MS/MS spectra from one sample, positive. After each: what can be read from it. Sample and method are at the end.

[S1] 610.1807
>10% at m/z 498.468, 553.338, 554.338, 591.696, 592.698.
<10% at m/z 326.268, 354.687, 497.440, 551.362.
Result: Reads as siloxane background ion. This scan alone may not settle the call. Estimated probability 0.93. Observed at 58.4 min.

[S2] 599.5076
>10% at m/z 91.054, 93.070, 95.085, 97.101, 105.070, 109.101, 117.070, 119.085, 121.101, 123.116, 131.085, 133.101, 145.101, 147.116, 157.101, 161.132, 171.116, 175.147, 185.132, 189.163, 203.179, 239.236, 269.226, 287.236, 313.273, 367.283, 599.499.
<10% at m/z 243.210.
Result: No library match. Tentative formulas, best first: C33H67N4O5+ (score 0.20, explains 100%). By mass alone: 171.116 C13H15+, 161.132 C12H17+, 157.101 C12H13+, 147.116 C11H15+, 145.101 C11H13+, 133.101 C10H13+, 131.085 C10H11+, 123.116 C9H15+, 121.101 C9H13+, 119.085 C9H11+, 117.070 C9H9+, 109.101 C8H13+, 105.070 C8H9+, 97.101 C7H13+, 95.085 C7H11+, 93.070 C7H9+, 91.054 C7H7+. Commonly read as 91.054 (benzyl or tropylium), though other structures fit. Observed at 58.8 min.

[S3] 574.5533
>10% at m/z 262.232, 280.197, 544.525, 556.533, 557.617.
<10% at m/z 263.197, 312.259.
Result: Ion formula C38H72NO2+; adduct and structure open. This scan alone may not settle the call. Much of the strong signal is not assigned to this ion. Observed at 59.2 min.

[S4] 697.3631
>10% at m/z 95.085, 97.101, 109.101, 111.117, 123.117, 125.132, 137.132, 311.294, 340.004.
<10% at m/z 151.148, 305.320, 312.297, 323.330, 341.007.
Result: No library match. Formula: undetermined. By mass alone: 151.148 C11H19+, 137.132 C10H17+, 125.132 C9H17+, 123.117 C9H15+, 111.117 C8H15+, 109.101 C8H13+, 97.101 C7H13+, 95.085 C7H11+. Observed at 58.9 min.

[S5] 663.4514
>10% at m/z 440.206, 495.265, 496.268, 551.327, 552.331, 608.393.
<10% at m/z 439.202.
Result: Likely Tris(2,4-di-tert-butylphenyl)phosphate, CC(C)(C)c1ccc(OP(=O)(Oc2ccc(C(C)(C)C)cc2C(C)(C)C)Oc2ccc(C(C)(C)C)cc2C(C)(C)C)c(C(C)(C)C)c1 (C42H63O4P, [M+H]+). Much of the strong signal is not assigned to this ion. Observed at 59.3 min.

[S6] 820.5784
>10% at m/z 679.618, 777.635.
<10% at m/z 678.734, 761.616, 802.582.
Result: Ion formula C47H83NO8P+; adduct and structure open. Class: Glycerophospholipids. This scan alone may not settle the call. Estimated probability 0.96. Observed at 58.3 min.

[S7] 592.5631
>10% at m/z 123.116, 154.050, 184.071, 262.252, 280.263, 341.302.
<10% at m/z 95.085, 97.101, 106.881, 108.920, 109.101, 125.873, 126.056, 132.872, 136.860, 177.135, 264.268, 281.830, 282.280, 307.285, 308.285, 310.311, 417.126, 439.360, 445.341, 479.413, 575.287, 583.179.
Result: C38H74NO3+; most likely C38H73NO3 as [M+H]+. No structure assigned. Class: Fatty Acyls. Estimated probability 0.81. Observed at 59.2 min.
Peak assignments: m/z 95.085 C7H11+; m/z 97.101 C7H13+; m/z 109.101 C8H13+; m/z 123.116 C9H15+; m/z 262.252 C18H32N+; m/z 264.268 C18H34N+; m/z 280.263 C18H34NO+; m/z 310.311 C20H40NO+

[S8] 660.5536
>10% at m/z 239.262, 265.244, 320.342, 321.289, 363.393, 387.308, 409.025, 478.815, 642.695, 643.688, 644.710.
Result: Tentative composition C41H74NO5+. Observed at 58.9 min.

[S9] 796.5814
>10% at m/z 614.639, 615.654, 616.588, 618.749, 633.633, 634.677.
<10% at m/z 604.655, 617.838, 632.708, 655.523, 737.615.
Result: Tentative composition C45H83NO8P+. Observed at 58.9 min.

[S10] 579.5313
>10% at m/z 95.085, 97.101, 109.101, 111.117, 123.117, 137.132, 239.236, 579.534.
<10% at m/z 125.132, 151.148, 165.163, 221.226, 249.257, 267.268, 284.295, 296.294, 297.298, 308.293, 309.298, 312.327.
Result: Tentative composition C37H71O4+. Observed at 59.1 min.
Peak assignments: m/z 95.085 C7H11+; m/z 97.101 C7H13+; m/z 109.101 C8H13+; m/z 111.117 C8H15+; m/z 123.117 C9H15+; m/z 125.132 C9H17+; m/z 137.132 C10H17+; m/z 151.148 C11H19+; m/z 165.163 C12H21+; m/z 221.226 C16H29+; m/z 239.236 C16H31O+; m/z 267.268 C18H35O+; m/z 579.534 precursor

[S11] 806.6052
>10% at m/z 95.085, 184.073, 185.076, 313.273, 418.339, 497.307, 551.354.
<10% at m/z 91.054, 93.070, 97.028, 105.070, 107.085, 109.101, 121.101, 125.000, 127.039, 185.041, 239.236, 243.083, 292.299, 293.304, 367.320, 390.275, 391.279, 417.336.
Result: Tentative composition C47H85NO7P+. This scan alone may not settle the call. Observed at 59.2 min.

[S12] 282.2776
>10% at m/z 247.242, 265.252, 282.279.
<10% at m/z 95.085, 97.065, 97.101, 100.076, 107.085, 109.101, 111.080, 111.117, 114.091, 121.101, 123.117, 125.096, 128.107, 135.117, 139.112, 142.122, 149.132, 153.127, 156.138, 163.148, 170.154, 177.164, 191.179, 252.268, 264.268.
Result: A weak lead: FA 18:1 amide, C18H35NO, [M+H]+. Estimated probability 0.50. Observed at 58.5 min.
Peak assignments: m/z 95.085 C7H11+; m/z 97.065 C6H9O+; m/z 97.101 C7H13+; m/z 100.076 C5H10NO+; m/z 107.085 C8H11+; m/z 109.101 C8H13+; m/z 111.080 C7H11O+; m/z 111.117 C8H15+; m/z 114.091 C6H12NO+; m/z 121.101 C9H13+; m/z 123.117 C9H15+; m/z 125.096 C8H13O+; m/z 128.107 C7H14NO+; m/z 135.117 C10H15+; m/z 139.112 C9H15O+; m/z 142.122 C8H16NO+; m/z 149.132 C11H17+; m/z 153.127 C10H17O+; m/z 156.138 C9H18NO+; m/z 170.154 C10H20NO+; m/z 247.242 C18H31+ (H2O + NH3 lost); m/z 252.268 C17H34N+ (CH2O lost); m/z 264.268 C18H34N+ (H2O lost); m/z 265.252 C18H33O+ (NH3 lost); m/z 282.279 precursor

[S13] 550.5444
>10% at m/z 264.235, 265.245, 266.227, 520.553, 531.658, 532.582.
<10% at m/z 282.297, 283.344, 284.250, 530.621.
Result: Tentative composition C36H70NO2+. What was isolated is the M+2 isotope of that ion. Observed at 58.5 min.

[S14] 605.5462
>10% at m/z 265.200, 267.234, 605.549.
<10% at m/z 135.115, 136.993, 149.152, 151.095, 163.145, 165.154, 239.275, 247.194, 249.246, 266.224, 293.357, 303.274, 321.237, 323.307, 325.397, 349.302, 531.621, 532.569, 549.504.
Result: Ion formula C39H73O4+; adduct and structure open. This scan alone may not settle the call. Observed at 58.1 min.

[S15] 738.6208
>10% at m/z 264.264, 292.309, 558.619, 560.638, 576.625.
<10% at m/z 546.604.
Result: Tentative composition C44H84NO7+. Observed at 58.3 min.

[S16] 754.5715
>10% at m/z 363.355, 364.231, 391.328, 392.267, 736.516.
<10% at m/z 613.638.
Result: Tentative composition C43H81NO7P+. This scan alone may not settle the call. Estimated probability 0.72. Observed at 58.9 min.

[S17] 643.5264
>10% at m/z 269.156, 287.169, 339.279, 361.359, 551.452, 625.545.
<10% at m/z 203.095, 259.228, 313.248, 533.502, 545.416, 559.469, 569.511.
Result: Ion formula C41H71O5+; adduct and structure open. This scan alone may not settle the call. Much of the strong signal is not assigned to this ion. Observed at 59.0 min.

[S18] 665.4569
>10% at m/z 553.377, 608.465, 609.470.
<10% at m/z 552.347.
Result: Ion formula C42H64O4P+; adduct and structure open. What was isolated is the M+2 isotope of that ion. Observed at 58.3 min.

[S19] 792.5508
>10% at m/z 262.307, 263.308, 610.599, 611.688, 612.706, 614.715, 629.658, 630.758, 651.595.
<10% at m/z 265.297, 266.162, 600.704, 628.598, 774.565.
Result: Tentative composition C45H79NO8P+. Observed at 59.0 min.

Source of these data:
Source: Mus musculus
Acquired on: LTQ Orbitrap Velos
Preparation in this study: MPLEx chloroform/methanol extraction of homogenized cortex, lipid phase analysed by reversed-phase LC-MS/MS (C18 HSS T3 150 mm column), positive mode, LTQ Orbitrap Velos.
Strain: C57BL/6J
Treatment: West Nile virus E218A mutant
Method: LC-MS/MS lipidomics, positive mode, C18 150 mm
Material: brain cortex
Extract: MPLEx chloroform/methanol, lipid phase
Time: 4 days
Title: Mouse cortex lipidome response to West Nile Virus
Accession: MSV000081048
